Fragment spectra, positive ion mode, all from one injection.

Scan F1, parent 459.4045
97.1016|27.3% C7H13+,121.1009|30.1% C9H13+,135.1166|40.3% C10H15+,139.1117|28.9% C9H15O+,149.1324|40.8% C11H17+,153.1273|25.7% C10H17O+,163.1483|27.8% C12H19+,349.3472|39.5% C24H45O+ (loss of C3H10O4),441.3943|100.0% C27H53O4+ (loss of H2O),442.3978|33.3%
Call: Tentatively the lipid MG 24:0;O (C27H54O5, [M+H]+). tR 548 s.

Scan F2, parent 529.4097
97.1015|31.7% C7H13+,121.1006|28.5% C9H13+,135.1169|39.1% C10H15+,335.3298|33.0% C23H43O+ (loss of C7H14O6),345.3151|28.5%,363.3250|66.7% C24H43O2+ (loss of C6H14O5),399.3479|64.6% C24H47O4+ (loss of C6H10O3),437.3615|43.0% C27H49O4+ (loss of C3H8O3),455.3747|72.2% C27H51O5+ (loss of C3H6O2),529.4090|100.0% C30H57O7+ (precursor)
Call: Tentative composition C30H57O7+. tR 525 s.

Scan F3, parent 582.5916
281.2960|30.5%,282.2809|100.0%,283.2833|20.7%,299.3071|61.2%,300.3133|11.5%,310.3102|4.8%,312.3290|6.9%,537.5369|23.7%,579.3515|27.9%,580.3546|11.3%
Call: Tentative composition C36H76N3O2+. A better scan would help confirm this. tR 719 s.

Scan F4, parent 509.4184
95.0860|5.0% C7H11+,125.0970|14.2% C8H13O+,189.1120|7.8% C9H17O4+,189.8777|4.2%,507.3629|14.3%,509.4188|100.0% C29H58NaO5+ (precursor)
Call: The ion is C29H58NaO5+. Another ion of the same compound would help confirm this. tR 578 s.

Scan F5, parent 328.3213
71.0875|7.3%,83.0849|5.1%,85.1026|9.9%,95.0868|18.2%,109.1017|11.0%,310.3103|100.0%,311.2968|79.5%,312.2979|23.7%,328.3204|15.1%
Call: Tentative composition C20H42NO2+. The call may need more than this one scan. tR 522 s.

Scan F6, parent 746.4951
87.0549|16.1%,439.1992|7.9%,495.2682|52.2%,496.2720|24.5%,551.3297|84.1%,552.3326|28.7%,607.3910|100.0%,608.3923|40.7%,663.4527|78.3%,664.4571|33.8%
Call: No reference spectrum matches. Formula: undetermined. Small ions: 87.0549 C3H7N2O+. tR 711 s.

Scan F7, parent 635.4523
117.0324|1.1%,145.0283|15.8% C9H5O2+,149.0589|1.1%,177.0546|100.0% C10H9O3+,178.0583|10.3%,617.4410|1.7%
Call: Tentatively COc1cc(C=CC(=O)OCCCCCCCCCCCCCCCCCCCCCCCC(=O)OCC(O)CO)ccc1O or a related isomer (C37H62O8, [M+H]+). Likely class: Cinnamic acids and derivatives. tR 595 s.
Possible structures for C37H62O8 [M+H]+ (probability): COc1cc(C=CC(=O)OCCCCCCCCCCCCCCCCCCCCCCCC(=O)OCC(O)CO)ccc1O (0.24); COc1cc(C=CC(=O)OCC(O)COC(=O)CCCCCCCCCCCCCCCCCCCCCCCO)ccc1O (in silico) (0.03); other (0.73)

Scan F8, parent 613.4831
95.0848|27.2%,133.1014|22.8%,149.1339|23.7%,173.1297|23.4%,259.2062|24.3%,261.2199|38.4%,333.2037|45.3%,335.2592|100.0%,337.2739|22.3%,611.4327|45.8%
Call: The ion is C39H65O5+. A better scan would help confirm this. tR 555 s.

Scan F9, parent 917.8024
167.1427|2.4%,331.3343|4.9%,349.3467|20.2% C24H45O+,350.3483|4.4%,367.3580|17.7% C24H47O2+,368.3608|5.0%,441.3945|100.0% C27H53O4+,442.3974|30.7%,443.4015|5.3%,459.4039|2.7%
Call: Tentative composition C54H109O10+. Another ion of the same compound would help confirm this. tR 550 s.

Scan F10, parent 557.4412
95.0856|23.1% C7H11+,109.1016|27.6% C8H13+,363.3629|29.0% C25H47O+ (loss of C7H14O6),373.3446|28.9%,391.3577|76.2% C26H47O2+ (loss of C6H14O5),427.3799|59.2%,465.3948|37.9% C29H53O4+ (loss of C3H8O3),483.4055|91.5% C29H55O5+ (loss of C3H6O2),484.4094|33.2%,557.4412|100.0% C32H61O7+ (precursor)
Call: Tentative composition C32H61O7+. tR 529 s.

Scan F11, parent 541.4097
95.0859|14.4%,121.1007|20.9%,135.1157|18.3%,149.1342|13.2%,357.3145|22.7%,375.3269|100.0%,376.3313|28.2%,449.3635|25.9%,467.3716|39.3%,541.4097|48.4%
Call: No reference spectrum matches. Tentative formulas, best first: C31H57O7+ 0.66. Top candidate: [M+H]+ of C31H56O7. Under C31H57O7+: peaks explained: 467.3716 C28H51O5+, 449.3635 C28H49O4+, 375.3269 C25H43O2+, 121.1007 C9H13+, 95.0859 C7H11+. tR 501 s.

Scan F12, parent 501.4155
135.1169|19.2% C10H15+,149.1324|16.7% C11H17+,363.3620|15.8% C25H47O+ (loss of C4H10O5),373.3466|16.1% C26H45O+ (loss of C3H12O5),391.3571|43.0% C26H47O2+ (loss of C3H10O4),427.3786|28.3% C26H51O4+ (loss of C3H6O2),465.3947|66.0% C29H53O4+ (loss of 2 H2O),466.3969|25.3%,483.4046|100.0% C29H55O5+ (loss of H2O),484.4079|37.4%
Call: Tentatively the lipid MG 26:1;O2 (C29H56O6, [M+H]+). tR 561 s.

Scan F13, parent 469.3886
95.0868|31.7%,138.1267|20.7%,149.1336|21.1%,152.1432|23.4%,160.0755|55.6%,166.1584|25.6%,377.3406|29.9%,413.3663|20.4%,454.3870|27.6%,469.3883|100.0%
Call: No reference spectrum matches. Formula: undetermined. Small ions: 152.1432 C10H18N+. tR 545 s.

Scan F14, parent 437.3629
95.0863|19.7% C7H11+,97.1014|12.3% C7H13+,107.0889|11.6%,109.1009|13.2% C8H13+,121.1003|16.4% C9H13+,135.1161|27.0% C10H15+,149.1305|17.9%,203.1822|14.7%,363.3254|15.0% C24H43O2+ (loss of C3H6O2),437.3633|100.0% C27H49O4+ (precursor)
Call: Tentative composition C27H49O4+. Another ion of the same compound would help confirm this. tR 504 s.

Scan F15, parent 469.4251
97.1008|7.3% C7H13+,111.1160|7.0% C8H15+,121.0997|6.9%,135.1172|8.9% C10H15+,139.1108|9.7% C9H15O+,149.1330|10.2% C11H17+,160.0746|6.5%,377.3787|9.4% C26H49O+ (loss of C3H8O3),378.3806|7.5%,469.4258|100.0% C29H57O4+ (precursor)
Call: Tentatively the lipid MG 26:1 (C29H56O4, [M+H]+). tR 576 s.

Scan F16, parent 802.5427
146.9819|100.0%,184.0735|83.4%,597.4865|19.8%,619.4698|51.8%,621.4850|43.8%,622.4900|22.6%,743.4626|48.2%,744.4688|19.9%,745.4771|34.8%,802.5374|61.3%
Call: Tentative composition C46H77NO8P+. tR 758 s.

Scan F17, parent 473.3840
109.1019|23.8% C8H13+,121.1005|24.7% C9H13+,135.1161|21.5% C10H15+,149.1325|23.0% C11H17+,363.3255|46.4% C24H43O2+ (loss of C3H10O4),399.3450|33.1%,437.3631|81.9% C27H49O4+ (loss of 2 H2O),438.3675|26.7%,455.3732|100.0% C27H51O5+ (loss of H2O),456.3767|34.5%
Call: Tentatively the lipid MG 24:1;O2 (C27H52O6, [M+H]+). tR 529 s.

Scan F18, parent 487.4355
97.1008|21.4% C7H13+,135.1164|23.2% C10H15+,139.1129|20.2%,149.1317|21.9% C11H17+,153.1288|18.4%,163.1473|19.9% C12H19+,359.3665|21.7% C26H47+ (loss of C3H12O5),377.3764|40.3%,469.4251|100.0% C29H57O4+ (loss of H2O),470.4329|26.5%
Call: Likely the lipid MG 26:0;O (C29H58O5, [M+H]+). tR 582 s.

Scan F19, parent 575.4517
184.0730|18.3% C9H12O4+•,363.3630|14.5% C25H47O+,391.3575|40.2%,427.3789|27.2% C26H51O4+ (loss of C6H12O4),465.3944|88.3% C29H53O4+ (loss of C3H10O4),466.3963|27.2%,483.4037|100.0% C29H55O5+ (loss of C3H8O3),484.4080|32.9%,557.4413|38.0% C32H61O7+ (loss of H2O),558.4453|17.8%
Call: Tentatively bis[(2S)-2,3-dihydroxypropyl] hexacosanedioate, O=C(CCCCCCCCCCCCCCCCCCCCCCCCC(=O)OCC(O)CO)OCC(O)CO or a related isomer (C32H62O8, [M+H]+). Likely class: Glycerolipids. tR 542 s.
Possible structures for C32H62O8 [M+H]+ (probability): bis[(2S)-2,3-dihydroxypropyl] hexacosanedioate, O=C(CCCCCCCCCCCCCCCCCCCCCCCCC(=O)OCC(O)CO)OCC(O)CO (0.51); O=C(CCCCCCCCCCCCCCCCCCCCCCCCC(=O)OC(CO)CO)OC(CO)CO (in silico) (0.03); other (0.46)

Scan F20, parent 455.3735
95.0856|18.2% C7H11+,109.1019|13.7% C8H13+,121.1010|17.5% C9H13+,135.1162|29.2% C10H15+,139.1112|15.3% C9H15O+,149.1327|21.6% C11H17+,363.3261|32.1% C24H43O2+ (loss of C3H8O3),399.3481|24.7% C24H47O4+ (loss of C3H4O),437.3604|13.6%,455.3741|100.0% C27H51O5+ (precursor)
Call: Tentative composition C27H51O5+. tR 527 s.

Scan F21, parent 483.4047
95.0855|16.6% C7H11+,109.1010|13.3% C8H13+,121.1015|14.5% C9H13+,135.1169|20.5% C10H15+,149.1334|16.6% C11H17+,373.3483|11.6%,391.3560|25.4% C26H47O2+ (loss of C3H8O3),427.3767|15.8%,481.3846|58.7%,483.4045|100.0% C29H55O5+ (precursor)
Call: Tentative composition C29H55O5+. A better scan would help confirm this. tR 556 s.
Possible structures for C29H54O5 [M+H]+ (probability): O=C1CCCCCCCCCCCCCCCCCCCCCCCCC(=O)OC(CO)CO1 (in silico) (0.10); other (0.90)

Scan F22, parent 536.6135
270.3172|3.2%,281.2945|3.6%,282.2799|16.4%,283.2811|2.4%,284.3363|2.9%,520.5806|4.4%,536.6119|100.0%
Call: Tentative composition C37H78N+. tR 752 s.

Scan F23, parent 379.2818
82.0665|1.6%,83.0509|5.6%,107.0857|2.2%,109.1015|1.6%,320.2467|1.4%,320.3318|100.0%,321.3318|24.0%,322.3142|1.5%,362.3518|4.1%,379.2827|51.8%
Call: The ion is C21H40NaO4+. Another ion of the same compound would help confirm this. Some main peaks are unassigned, so the spectrum may be mixed. tR 517 s.

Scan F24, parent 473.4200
97.1014|25.4% C7H13+,121.1014|27.3% C9H13+,135.1165|39.2% C10H15+,139.1114|24.7% C9H15O+,149.1323|34.1% C11H17+,153.1275|24.5% C10H17O+,163.1484|29.0% C12H19+,363.3623|36.2% C25H47O+ (loss of C3H10O4),455.4101|100.0% C28H55O4+ (loss of H2O),456.4131|37.0%
Call: Tentatively the lipid MG 25:0;O (C28H56O5, [M+H]+). tR 566 s.

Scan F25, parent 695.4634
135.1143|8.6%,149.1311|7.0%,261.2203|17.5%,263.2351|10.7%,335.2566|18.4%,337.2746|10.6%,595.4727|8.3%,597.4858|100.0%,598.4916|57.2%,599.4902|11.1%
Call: Ion C39H68O8P+, likely [M+H]+ of C39H67O8P; structure open. tR 668 s.

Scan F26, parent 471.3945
95.0860|13.5% C7H11+,97.1019|10.4% C7H13+,135.1148|16.9%,149.1310|8.3%,160.0754|100.0% C10H10NO+,161.0761|10.3%,377.3794|16.6%,378.3784|8.7%,454.3643|8.8%,469.4272|35.7%
Call: Tentatively N-arachinoyl-5-hydroxytryptamide, CCCCCCCCCCCCCCCCCCCC(=O)NCCc1c[nH]c2ccc(O)cc12 or a related isomer (C30H50N2O2, [M+H]+). Likely class: Indoles and derivatives. tR 573 s.
Possible structures for C30H50N2O2 [M+H]+ (probability): N-arachinoyl-5-hydroxytryptamide, CCCCCCCCCCCCCCCCCCCC(=O)NCCc1c[nH]c2ccc(O)cc12 (0.53); other (0.47)

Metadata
Source given for the study: food metagenome
Instrument: maXis
Study design: Global FoodOmics survey of grain, nut, seed and legume foods, each extracted with ethanol and profiled by untargeted LC-MS/MS. The runs compare food types; no intervention is applied.
Preparation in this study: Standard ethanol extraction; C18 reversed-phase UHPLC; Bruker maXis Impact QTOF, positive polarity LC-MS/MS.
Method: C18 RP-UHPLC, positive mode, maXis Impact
Extract: ethanol
Project: GFOP - Food - Plate11 grain nut
Tags: Global FoodOmics, GFOP, food, grain, nut, metabolome
